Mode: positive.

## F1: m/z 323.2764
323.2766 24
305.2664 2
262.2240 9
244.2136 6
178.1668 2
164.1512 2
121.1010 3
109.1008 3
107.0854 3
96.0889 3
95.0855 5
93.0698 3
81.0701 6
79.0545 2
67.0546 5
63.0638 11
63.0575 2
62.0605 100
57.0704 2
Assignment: Low-mass fragments fit 95.0855 C7H11+, 81.0701 C6H9+. No confident formula. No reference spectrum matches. Retention 16.1 min.

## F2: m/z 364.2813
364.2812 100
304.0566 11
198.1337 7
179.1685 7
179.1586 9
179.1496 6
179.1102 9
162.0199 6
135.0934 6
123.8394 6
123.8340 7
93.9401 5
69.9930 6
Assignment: The ion is C20H39NNaO3+. Another ion of the same compound would help confirm this. Retention 16.2 min.

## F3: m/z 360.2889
360.2879 26 precursor
342.2800 3
310.9718 3
304.0415 6
245.8822 3
179.1656 4
179.1570 6
179.1439 4
159.1166 5 C12H15+
146.8546 3
145.1009 7 C11H13+
135.1166 7 C10H15+
133.1009 5 C10H13+
131.0855 5 C10H11+
121.1009 6 C9H13+
119.0854 4
108.8633 3
107.0854 4
105.0698 5 C8H9+
95.0856 5 C7H11+
93.0699 7 C7H9+
91.9006 3
91.0543 3
81.0701 7 C6H9+
76.0759 84 C3H10NO+
74.0605 3
67.0546 4 C5H7+
58.0656 100 C3H8N+
Assignment: Tentatively the lipid FA 20:5 amide of isopropanolamine (C23H37NO2, [M+H]+). Retention 16.2 min.

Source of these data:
Study design: Untargeted comparative metabolomics of C. elegans wild type and hacl-1 alpha-oxidation mutants, including citronellic acid supplementation and cyclopropane-lipid-deficient bacterial diet. These runs are pooled samples used for MS/MS acquisition.
Method: positive ionization, MS/MS, C18 HPLC-HRMS
Run type: pooled QC
Project: Comparative metabolomics with Metaboseek reveals functions of peroxisomal alpha-oxidation in C. elegans
Keywords: metabolomics, C. elegans, alpha-oxidation, beta-oxidation, peroxisome, comparative
